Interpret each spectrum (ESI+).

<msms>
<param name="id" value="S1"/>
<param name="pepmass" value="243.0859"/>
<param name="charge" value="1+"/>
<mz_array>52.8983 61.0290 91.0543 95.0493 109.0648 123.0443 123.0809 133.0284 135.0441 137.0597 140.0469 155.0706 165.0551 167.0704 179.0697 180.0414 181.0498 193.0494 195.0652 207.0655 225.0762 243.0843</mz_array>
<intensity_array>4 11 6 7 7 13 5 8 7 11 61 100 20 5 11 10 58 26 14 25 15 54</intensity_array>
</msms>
Ranked ion formulas (unconfirmed): C11H15O6+ (score 0.86, explains 92%). Top candidate: [M+H]+ of C11H14O6. Under C11H15O6+: peaks explained: 225.0762 C11H13O5+, 207.0655 C11H11O4+, 195.0652 C10H11O4+, 193.0494 C10H9O4+, 181.0498 C9H9O4+, 179.0697 C10H11O3+, 167.0704 C9H11O3+, 165.0551 C9H9O3+, 155.0706 C8H11O3+, 137.0597 C8H9O2+, 135.0441 C8H7O2+, 133.0284 C8H5O2+, 123.0809 C8H11O+, 123.0443 C7H7O2+, 109.0648 C7H9O+, 95.0493 C6H7O+, 91.0543 C7H7+, 61.0290 C2H5O2+. Precursor loses H2O to 225.0762, 2 H2O to 207.0655, CH2O2 + H2O to 179.0697. Retention 57 s.

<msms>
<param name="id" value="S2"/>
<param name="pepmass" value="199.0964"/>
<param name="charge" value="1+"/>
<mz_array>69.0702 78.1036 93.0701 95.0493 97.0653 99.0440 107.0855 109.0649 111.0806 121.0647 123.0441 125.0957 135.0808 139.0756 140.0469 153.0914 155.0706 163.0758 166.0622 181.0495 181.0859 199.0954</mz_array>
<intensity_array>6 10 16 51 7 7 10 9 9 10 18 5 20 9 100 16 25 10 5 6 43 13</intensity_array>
<ann>"C5H9+" "" "C7H9+" "C6H7O+" "C6H9O+" "C5H7O2+" "C8H11+ loss of C2H4O4" "C7H9O+ loss of C3H6O3" "C7H11O+ loss of C3H4O3" "C8H9O+ loss of C2H6O3" "C7H7O2+ loss of C3H8O2" "C8H13O+ loss of C2H2O3" "C9H11O+ loss of CH2O2 + H2O" "C8H11O2+ loss of C2H4O2" "C7H8O3+•" "C9H13O2+ loss of CH2O2" "C8H11O3+ loss of C2H4O" "C10H11O2+ loss of 2 H2O" "" "" "C10H13O3+ loss of H2O" "C10H15O4+ (precursor)"</ann>
</msms>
Likely formula C10H14O4 ([M+H]+, ion C10H15O4+). A better scan would help confirm this. Retention 57 s.

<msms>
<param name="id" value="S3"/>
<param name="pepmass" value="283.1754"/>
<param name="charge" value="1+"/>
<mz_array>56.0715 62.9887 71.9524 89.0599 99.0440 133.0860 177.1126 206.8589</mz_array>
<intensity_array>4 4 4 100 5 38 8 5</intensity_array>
<ann>"" "" "" "C4H9O2+ (piece *CCOCCO)" "C5H7O2+" "C6H13O3+ (piece *CCOCCOCCO)" "C8H17O4+ (piece *CCOCCOCCOCCO)" ""</ann>
</msms>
[M+H]+ of C12H26O7, probably Hexaethylene glycol, OCCOCCOCCOCCOCCOCCO. Likely class: Organooxygen compounds. Retention 68 s.
Possible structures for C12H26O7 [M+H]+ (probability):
  Hexaethylene glycol, OCCOCCOCCOCCOCCOCCO (0.82)
  none of these (0.18)

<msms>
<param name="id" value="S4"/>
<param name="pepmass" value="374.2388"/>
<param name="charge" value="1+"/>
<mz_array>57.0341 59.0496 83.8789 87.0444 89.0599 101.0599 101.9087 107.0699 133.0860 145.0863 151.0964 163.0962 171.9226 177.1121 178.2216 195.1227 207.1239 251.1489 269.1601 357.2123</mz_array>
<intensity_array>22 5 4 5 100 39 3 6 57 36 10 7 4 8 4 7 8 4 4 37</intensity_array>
<ann>"C3H5O+" "C3H7O+" "" "C4H7O2+" "C4H9O2+" "C5H9O2+" "" "C4H11O3+" "C6H13O3+" "C7H13O3+" "C6H15O4+" "C7H15O4+" "" "C8H17O4+" "" "C8H19O5+" "" "" "C11H25O7+" "C15H33O9+ loss of NH3"</ann>
</msms>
[M+NH4]+ of C15H32O9; a weak lead is 1,3-bis[2-[2-(2-hydroxyethoxy)ethoxy]ethoxy]propan-2-ol, OCCOCCOCCOCC(O)COCCOCCOCCO or something close to it. Likely class: Glycerolipids. Retention 104 s.
Possible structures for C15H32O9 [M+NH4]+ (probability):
  1,3-bis[2-[2-(2-hydroxyethoxy)ethoxy]ethoxy]propan-2-ol, OCCOCCOCCOCC(O)COCCOCCOCCO (0.32)
  OCCOCCOCC(COCCOCCO)OCCOCCO (0.07)
  OCCOCCOCCOCCOCCOCCOCC(O)CO (0.04)
  none of these (0.57)

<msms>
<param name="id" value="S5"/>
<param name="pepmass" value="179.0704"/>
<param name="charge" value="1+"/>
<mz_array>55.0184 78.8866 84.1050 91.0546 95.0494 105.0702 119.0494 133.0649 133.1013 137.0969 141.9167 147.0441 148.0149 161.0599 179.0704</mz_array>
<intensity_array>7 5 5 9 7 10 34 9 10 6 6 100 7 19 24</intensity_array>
<ann>"C3H3O+" "" "" "C7H7+ loss of C3H4O3" "C6H7O+ loss of C4H4O2" "C8H9+ loss of C2H2O3" "C8H7O+ loss of C2H4O2" "C9H9O+ loss of CH2O2" "" "" "" "C9H7O2+ loss of CH4O" "" "C10H9O2+ loss of H2O" "C10H11O3+ (precursor)"</ann>
</msms>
Likely Coniferyl aldehyde, COc1cc(C=CC=O)ccc1O or a close isomer (C10H10O3, [M+H]+). Likely class: Phenols. Retention 104 s.
Possible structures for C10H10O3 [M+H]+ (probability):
  Coniferyl aldehyde, COc1cc(C=CC=O)ccc1O (0.48)
  3-(3-hydroxy-4-methoxyphenyl)prop-2-enal, COc1ccc(C=CC=O)cc1O (0.07)
  3-(2-hydroxy-3-methoxyphenyl)prop-2-enal, COc1cccc(C=CC=O)c1O (0.04)
  none of these (0.41)

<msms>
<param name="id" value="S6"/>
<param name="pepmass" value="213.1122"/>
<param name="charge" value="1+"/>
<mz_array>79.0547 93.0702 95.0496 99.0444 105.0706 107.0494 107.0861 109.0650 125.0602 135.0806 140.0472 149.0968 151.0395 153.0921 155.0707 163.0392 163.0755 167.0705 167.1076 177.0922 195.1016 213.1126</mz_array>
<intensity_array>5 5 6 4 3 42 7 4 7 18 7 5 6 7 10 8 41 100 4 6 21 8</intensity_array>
<ann>"C6H7+" "C7H9+" "C6H7O+" "C5H7O2+" "" "C7H7O+" "C8H11+" "C7H9O+" "C7H9O2+ loss of C4H8O2" "C9H11O+ loss of C2H6O3" "" "C10H13O+ loss of CH2O2 + H2O" "C8H7O3+ loss of C3H10O" "C9H13O2+ loss of C2H4O2" "C8H11O3+ loss of C3H6O" "" "C10H11O2+ loss of CH6O2" "C9H11O3+ loss of C2H6O" "" "C11H13O2+ loss of 2 H2O" "C11H15O3+ loss of H2O" "C11H17O4+ (precursor)"</ann>
</msms>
[M+H]+ of C11H16O4; best candidate, uncertain: 4-(3-hydroxypropyl)-2,6-dimethoxyphenol, COc1cc(CCCO)cc(OC)c1O. Likely class: Phenols. Retention 121 s.
Possible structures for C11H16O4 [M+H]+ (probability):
  4-(3-hydroxypropyl)-2,6-dimethoxyphenol, COc1cc(CCCO)cc(OC)c1O (0.65)
  none of these (0.35)

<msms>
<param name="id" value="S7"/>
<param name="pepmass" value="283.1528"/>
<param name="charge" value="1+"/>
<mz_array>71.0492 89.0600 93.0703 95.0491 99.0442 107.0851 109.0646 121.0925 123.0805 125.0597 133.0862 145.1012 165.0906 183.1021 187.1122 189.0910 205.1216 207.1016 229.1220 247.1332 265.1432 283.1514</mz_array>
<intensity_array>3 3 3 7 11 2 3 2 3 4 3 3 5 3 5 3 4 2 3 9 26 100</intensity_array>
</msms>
Precursor loses H2O to 265.1432, 3 H2O to 229.1220. Small ions: 145.1012 C11H13+, 133.0862 C6H13O3+, 125.0597 C7H9O2+, 123.0805 C8H11O+, 109.0646 C7H9O+, 99.0442 C5H7O2+, 95.0491 C6H7O+, 93.0703 C7H9+, 89.0600 C4H9O2+, 71.0492 C4H7O+. Retention 130 s.

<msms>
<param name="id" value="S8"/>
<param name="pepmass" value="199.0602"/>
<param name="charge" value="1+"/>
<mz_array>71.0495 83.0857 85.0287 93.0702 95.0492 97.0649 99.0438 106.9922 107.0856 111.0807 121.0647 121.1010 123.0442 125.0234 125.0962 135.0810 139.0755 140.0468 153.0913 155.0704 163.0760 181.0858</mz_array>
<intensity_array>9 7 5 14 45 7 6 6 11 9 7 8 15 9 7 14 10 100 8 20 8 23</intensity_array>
<ann>"C4H7O+" "C6H11+" "C4H5O2+" "C7H9+" "C6H7O+" "C6H9O+" "C5H7O2+" "" "" "C7H11O+ loss of C2O4" "C8H9O+ loss of CH2O4" "" "C7H7O2+ loss of C2H4O3" "C6H5O3+ loss of C3H6O2" "" "" "" "C7H8O3+•" "" "C8H11O3+ loss of CO2" "" ""</ann>
</msms>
[M+H]+ of C9H10O5; a weak lead is Syringic acid, COc1cc(C(=O)O)cc(OC)c1O or something close to it. Likely class: Benzene and substituted derivatives. Retention 136 s.
Possible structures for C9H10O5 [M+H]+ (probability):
  Syringic acid, COc1cc(C(=O)O)cc(OC)c1O (0.17)
  3-Hydroxy-4,5-dimethoxybenzoic acid, COc1cc(C(=O)O)cc(O)c1OC (0.16)
  none of these (0.67)

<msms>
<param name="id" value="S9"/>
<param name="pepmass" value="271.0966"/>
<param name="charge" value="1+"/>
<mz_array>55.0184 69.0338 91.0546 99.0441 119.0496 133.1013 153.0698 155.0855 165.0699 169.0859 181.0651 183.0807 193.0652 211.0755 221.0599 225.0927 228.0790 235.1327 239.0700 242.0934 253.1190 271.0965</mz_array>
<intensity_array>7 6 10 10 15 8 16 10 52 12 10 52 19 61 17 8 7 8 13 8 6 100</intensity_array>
<ann>"C3H3O+" "C4H5O+" "C7H7+" "C5H7O2+" "C8H7O+" "" "C12H9+" "C12H11+" "C13H9+" "" "C13H9O+ loss of C3H6O3" "C13H11O+ loss of C3H4O3" "C14H9O+ loss of C2H6O3" "C14H11O2+ loss of C2H4O2" "C15H9O2+ loss of CH6O2" "" "C14H12O3+•" "" "C15H11O3+ loss of CH4O" "C15H14O3+•" "" "C16H15O4+ (precursor)"</ann>
</msms>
[M+H]+ of C16H14O4; a weak lead is COc1cc(C=Cc2ccc(O)c(C=O)c2)ccc1O or something close to it. Likely class: Stilbenes. Retention 164 s.
Possible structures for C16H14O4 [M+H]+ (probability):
  COc1cc(C=Cc2ccc(O)c(C=O)c2)ccc1O (0.12)
  COc1cc(C=Cc2ccc(O)cc2)cc(C=O)c1O (in silico) (0.05)
  none of these (0.83)

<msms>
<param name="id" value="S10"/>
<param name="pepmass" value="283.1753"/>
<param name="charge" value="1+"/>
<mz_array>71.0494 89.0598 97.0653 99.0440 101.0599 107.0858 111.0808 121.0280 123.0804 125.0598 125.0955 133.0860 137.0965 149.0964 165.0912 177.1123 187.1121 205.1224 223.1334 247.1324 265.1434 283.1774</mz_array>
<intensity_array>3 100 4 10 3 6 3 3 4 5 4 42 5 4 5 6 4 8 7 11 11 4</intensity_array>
<ann>"" "C4H9O2+ (piece *CCOCCO)" "" "C5H7O2+" "" "C8H11+" "" "" "" "C7H9O2+" "" "C6H13O3+ (piece *CCOCCOCCO)" "C9H13O+" "" "C10H13O2+" "C8H17O4+ (piece *CCOCCOCCOCCO)" "" "" "" "" "" "C12H27O7+ (precursor)"</ann>
</msms>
[M+H]+ of C12H26O7, probably Hexaethylene glycol, OCCOCCOCCOCCOCCOCCO. Likely class: Organooxygen compounds. Retention 169 s.
Possible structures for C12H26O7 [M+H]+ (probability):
  Hexaethylene glycol, OCCOCCOCCOCCOCCOCCO (0.81)
  none of these (0.19)

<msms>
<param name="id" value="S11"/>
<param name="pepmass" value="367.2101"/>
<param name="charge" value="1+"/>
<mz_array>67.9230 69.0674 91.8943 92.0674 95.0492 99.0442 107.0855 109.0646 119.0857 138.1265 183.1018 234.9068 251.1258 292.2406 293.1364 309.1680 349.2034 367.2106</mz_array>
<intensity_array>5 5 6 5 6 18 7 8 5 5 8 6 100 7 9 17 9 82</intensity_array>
<ann>"" "" "" "" "C6H7O+" "C5H7O2+" "C8H11+" "C7H9O+" "C9H11+" "" "C10H15O3+" "" "C12H20NaO4+" "" "C14H22NaO5+ loss of C4H10O" "C15H26NaO5+ loss of C3H6O" "" "C18H32NaO6+ (precursor)"</ann>
</msms>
Likely formula C18H32O6 ([M+Na]+, ion C18H32NaO6+). Retention 187 s.

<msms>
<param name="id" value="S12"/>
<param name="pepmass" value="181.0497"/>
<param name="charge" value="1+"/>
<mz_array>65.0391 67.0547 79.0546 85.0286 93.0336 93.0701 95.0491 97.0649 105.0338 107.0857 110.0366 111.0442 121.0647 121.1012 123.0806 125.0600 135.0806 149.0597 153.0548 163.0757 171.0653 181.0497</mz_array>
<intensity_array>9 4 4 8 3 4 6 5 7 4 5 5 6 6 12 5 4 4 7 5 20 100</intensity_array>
<ann>"C5H5+" "C5H7+" "C6H7+" "C4H5O2+ loss of C5H4O2" "C6H5O+ loss of C3H4O3" "C7H9+ loss of C2O4" "C6H7O+ loss of C3H2O3" "C6H9O+ loss of C3O3" "C7H5O+ loss of C2H4O3" "" "C6H6O2+•" "C6H7O2+ loss of C3H2O2" "" "" "" "C7H9O2+ loss of C2O2" "" "" "C8H9O3+ loss of CO" "" "" "C9H9O4+ (precursor)"</ann>
</msms>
[M+H-H2O]+ of C9H10O5; best candidate, uncertain: Syringic acid, COc1cc(C(=O)O)cc(OC)c1O. Retention 196 s.
Possible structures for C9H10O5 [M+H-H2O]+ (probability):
  Syringic acid, COc1cc(C(=O)O)cc(OC)c1O (0.55)
  3-Hydroxy-4,5-dimethoxybenzoic acid, COc1cc(C(=O)O)cc(O)c1OC (0.05)
  none of these (0.40)

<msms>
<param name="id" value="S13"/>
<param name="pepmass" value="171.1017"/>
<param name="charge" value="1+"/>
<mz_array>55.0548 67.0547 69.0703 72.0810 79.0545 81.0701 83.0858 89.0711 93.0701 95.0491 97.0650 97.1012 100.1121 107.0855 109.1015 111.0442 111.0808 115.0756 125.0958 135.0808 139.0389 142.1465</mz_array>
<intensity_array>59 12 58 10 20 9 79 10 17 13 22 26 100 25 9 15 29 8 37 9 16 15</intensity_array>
<ann>"C4H7+" "C5H7+" "C5H9+" "" "C6H7+ loss of C3H8O3" "C6H9+ loss of C3H6O3" "C6H11+ loss of C3H4O3" "" "C7H9+ loss of C2H6O3" "C6H7O+ loss of C3H8O2" "C6H9O+ loss of C3H6O2" "C7H13+ loss of C2H2O3" "" "C8H11+ loss of CH2O2 + H2O" "C8H13+ loss of CH2O3" "C6H7O2+ loss of C3H8O" "C7H11O+ loss of C2H4O2" "C6H11O2+ loss of C3H4O" "C8H13O+ loss of CH2O2" "C9H11O+ loss of 2 H2O" "" ""</ann>
</msms>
Likely formula C9H14O3 ([M+H]+, ion C9H15O3+). Retention 197 s.

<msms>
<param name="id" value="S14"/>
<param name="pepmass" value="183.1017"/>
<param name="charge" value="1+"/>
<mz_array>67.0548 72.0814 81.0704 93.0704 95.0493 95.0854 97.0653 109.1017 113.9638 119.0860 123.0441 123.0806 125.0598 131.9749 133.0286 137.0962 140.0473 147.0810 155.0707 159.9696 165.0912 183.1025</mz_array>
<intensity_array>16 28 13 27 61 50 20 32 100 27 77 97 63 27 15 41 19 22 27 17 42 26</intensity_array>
<ann>"C5H7+" "" "C6H9+" "C7H9+ loss of C3H6O3" "C6H7O+ loss of C4H8O2" "C7H11+ loss of C3H4O3" "C6H9O+ loss of C4H6O2" "C8H13+ loss of C2H2O3" "" "C9H11+ loss of CH2O2 + H2O" "C7H7O2+ loss of C3H8O" "C8H11O+ loss of C2H4O2" "C7H9O2+ loss of C3H6O" "" "" "C9H13O+ loss of CH2O2" "C7H8O3+•" "C10H11O+ loss of 2 H2O" "C8H11O3+ loss of C2H4" "" "C10H13O2+ loss of H2O" "C10H15O3+ (precursor)"</ann>
</msms>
Likely formula C10H14O3 ([M+H]+, ion C10H15O3+). Retention 273 s.

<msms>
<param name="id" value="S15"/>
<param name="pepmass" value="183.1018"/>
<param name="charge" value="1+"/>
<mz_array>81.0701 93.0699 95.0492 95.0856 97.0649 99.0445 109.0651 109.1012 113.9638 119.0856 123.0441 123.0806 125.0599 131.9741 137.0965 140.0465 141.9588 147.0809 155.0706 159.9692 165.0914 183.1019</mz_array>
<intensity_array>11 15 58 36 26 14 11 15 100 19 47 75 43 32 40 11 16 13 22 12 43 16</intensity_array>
<ann>"C6H9+" "C7H9+ loss of C3H6O3" "C6H7O+ loss of C4H8O2" "C7H11+ loss of C3H4O3" "C6H9O+ loss of C4H6O2" "C5H7O2+ loss of C5H8O" "C7H9O+ loss of C3H6O2" "C8H13+ loss of C2H2O3" "" "C9H11+ loss of CH2O2 + H2O" "C7H7O2+ loss of C3H8O" "C8H11O+ loss of C2H4O2" "C7H9O2+ loss of C3H6O" "" "C9H13O+ loss of CH2O2" "C7H8O3+•" "" "C10H11O+ loss of 2 H2O" "C8H11O3+ loss of C2H4" "" "C10H13O2+ loss of H2O" "C10H15O3+ (precursor)"</ann>
</msms>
Likely formula C10H14O3 ([M+H]+, ion C10H15O3+). Retention 289 s.

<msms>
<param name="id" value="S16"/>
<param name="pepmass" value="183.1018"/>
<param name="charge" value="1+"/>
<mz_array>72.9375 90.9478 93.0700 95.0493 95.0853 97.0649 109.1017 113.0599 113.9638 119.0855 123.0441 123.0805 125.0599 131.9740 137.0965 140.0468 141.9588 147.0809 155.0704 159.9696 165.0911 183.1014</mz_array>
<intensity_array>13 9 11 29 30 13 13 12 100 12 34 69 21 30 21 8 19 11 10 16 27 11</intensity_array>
<ann>"" "" "C7H9+ loss of C3H6O3" "C6H7O+ loss of C4H8O2" "C7H11+ loss of C3H4O3" "C6H9O+ loss of C4H6O2" "C8H13+ loss of C2H2O3" "C6H9O2+ loss of C4H6O" "" "C9H11+ loss of CH2O2 + H2O" "C7H7O2+ loss of C3H8O" "C8H11O+ loss of C2H4O2" "C7H9O2+ loss of C3H6O" "" "C9H13O+ loss of CH2O2" "" "" "C10H11O+ loss of 2 H2O" "C8H11O3+ loss of C2H4" "" "C10H13O2+ loss of H2O" "C10H15O3+ (precursor)"</ann>
</msms>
Likely formula C10H14O3 ([M+H]+, ion C10H15O3+). Retention 343 s.

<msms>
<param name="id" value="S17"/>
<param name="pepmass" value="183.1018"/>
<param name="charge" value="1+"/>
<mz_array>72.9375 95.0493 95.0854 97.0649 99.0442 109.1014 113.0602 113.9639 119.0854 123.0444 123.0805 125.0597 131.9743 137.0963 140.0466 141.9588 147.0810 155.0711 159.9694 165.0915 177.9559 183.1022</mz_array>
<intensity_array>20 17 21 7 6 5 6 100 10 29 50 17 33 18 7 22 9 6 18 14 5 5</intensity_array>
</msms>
Likely formula C10H14O3 ([M+H]+, ion C10H15O3+). Some main peaks are unassigned, so the spectrum may be mixed. Retention 377 s.

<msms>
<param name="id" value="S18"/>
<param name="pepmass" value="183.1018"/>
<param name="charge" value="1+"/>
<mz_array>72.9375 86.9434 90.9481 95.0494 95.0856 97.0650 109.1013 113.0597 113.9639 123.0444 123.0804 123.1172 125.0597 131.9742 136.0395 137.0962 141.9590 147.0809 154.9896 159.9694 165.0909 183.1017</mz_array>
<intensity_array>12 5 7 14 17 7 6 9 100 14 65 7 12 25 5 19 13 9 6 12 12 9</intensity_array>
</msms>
Likely formula C10H14O3 ([M+H]+, ion C10H15O3+). Some main peaks are unassigned, so the spectrum may be mixed. Retention 393 s.

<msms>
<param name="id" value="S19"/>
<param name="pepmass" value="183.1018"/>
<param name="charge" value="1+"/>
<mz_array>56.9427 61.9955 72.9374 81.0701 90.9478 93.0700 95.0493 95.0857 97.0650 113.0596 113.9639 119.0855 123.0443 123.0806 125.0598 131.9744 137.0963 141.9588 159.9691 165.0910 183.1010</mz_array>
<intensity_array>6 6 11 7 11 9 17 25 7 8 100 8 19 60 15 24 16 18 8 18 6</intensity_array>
<ann>"" "" "" "C6H9+" "" "C7H9+ loss of C3H6O3" "C6H7O+ loss of C4H8O2" "C7H11+ loss of C3H4O3" "C6H9O+ loss of C4H6O2" "C6H9O2+ loss of C4H6O" "" "C9H11+ loss of CH2O2 + H2O" "C7H7O2+ loss of C3H8O" "C8H11O+ loss of C2H4O2" "C7H9O2+ loss of C3H6O" "" "C9H13O+ loss of CH2O2" "" "" "C10H13O2+ loss of H2O" "C10H15O3+ (precursor)"</ann>
</msms>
Likely formula C10H14O3 ([M+H]+, ion C10H15O3+). Retention 408 s.

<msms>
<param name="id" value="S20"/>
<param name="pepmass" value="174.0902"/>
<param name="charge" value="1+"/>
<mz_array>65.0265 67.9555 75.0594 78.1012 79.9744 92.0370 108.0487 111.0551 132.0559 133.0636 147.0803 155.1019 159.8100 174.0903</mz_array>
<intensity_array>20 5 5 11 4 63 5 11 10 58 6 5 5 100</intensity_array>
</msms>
Small ions: 147.0803 C10H11O+, 132.0559 C7H6N3+. Retention 499 s.

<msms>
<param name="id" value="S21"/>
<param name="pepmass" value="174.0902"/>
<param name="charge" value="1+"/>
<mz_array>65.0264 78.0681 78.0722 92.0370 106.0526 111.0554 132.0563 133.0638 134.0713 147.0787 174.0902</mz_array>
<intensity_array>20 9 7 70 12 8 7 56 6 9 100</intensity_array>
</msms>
Precursor loses HCN to 147.0787. Small ions: 134.0713 C7H8N3+. Retention 529 s.

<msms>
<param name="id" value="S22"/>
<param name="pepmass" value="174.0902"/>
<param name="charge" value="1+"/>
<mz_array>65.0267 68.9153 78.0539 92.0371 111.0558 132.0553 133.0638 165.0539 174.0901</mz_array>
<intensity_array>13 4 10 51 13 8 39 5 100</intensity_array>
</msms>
Small ions: 132.0553 C7H6N3+. Retention 545 s.

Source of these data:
Source: Homo sapiens
Instrument: Q Exactive
Material: skin swab
Title: Pharm vs Control Skin study
Keywords: Skin, Metabolomics, Drugs
